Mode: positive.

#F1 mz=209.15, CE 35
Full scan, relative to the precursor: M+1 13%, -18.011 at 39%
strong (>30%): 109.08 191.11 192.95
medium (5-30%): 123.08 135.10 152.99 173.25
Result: Ion formula probably C13H21O2+. The call may need more than this one scan. Observed at 31.0 min.

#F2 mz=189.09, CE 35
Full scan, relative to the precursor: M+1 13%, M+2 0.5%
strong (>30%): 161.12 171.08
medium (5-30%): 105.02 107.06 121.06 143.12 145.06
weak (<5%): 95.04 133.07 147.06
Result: Ion formula probably C12H13O2+. The call may need more than this one scan. Observed at 30.3 min.

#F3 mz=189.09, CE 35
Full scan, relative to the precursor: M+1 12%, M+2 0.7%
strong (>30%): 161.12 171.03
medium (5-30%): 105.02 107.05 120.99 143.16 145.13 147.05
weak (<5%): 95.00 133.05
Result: Ion formula probably C12H13O2+. The call may need more than this one scan. Observed at 30.3 min.

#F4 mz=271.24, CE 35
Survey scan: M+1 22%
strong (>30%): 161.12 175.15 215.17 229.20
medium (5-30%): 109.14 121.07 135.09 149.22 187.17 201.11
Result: Ion formula probably C20H31+. The call may need more than this one scan. Observed at 30.2 min.

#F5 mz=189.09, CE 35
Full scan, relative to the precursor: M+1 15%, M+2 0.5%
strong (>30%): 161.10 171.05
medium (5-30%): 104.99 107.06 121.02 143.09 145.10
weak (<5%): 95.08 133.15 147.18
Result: Ion formula probably C12H13O2+. The call may need more than this one scan. Observed at 30.2 min.

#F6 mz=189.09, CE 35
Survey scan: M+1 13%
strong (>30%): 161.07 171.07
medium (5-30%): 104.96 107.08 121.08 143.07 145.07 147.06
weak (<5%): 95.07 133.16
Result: Ion formula probably C12H13O2+. The call may need more than this one scan. Observed at 30.4 min.

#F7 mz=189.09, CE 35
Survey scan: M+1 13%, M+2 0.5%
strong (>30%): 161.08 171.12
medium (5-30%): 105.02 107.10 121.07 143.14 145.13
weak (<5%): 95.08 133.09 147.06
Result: Ion formula probably C12H13O2+. The call may need more than this one scan. Observed at 30.3 min.

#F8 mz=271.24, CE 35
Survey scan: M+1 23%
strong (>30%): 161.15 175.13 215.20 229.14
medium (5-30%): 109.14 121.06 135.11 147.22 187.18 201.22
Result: Ion formula probably C20H31+. The call may need more than this one scan. Observed at 30.1 min.

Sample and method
Listed for the study as a whole: Physcomitrium patens, blank sample
MS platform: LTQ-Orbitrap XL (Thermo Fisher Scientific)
Sample metadata: organism: Physcomitrium patens; treatment: control; tissue: gametophore; strain: Gransden
Data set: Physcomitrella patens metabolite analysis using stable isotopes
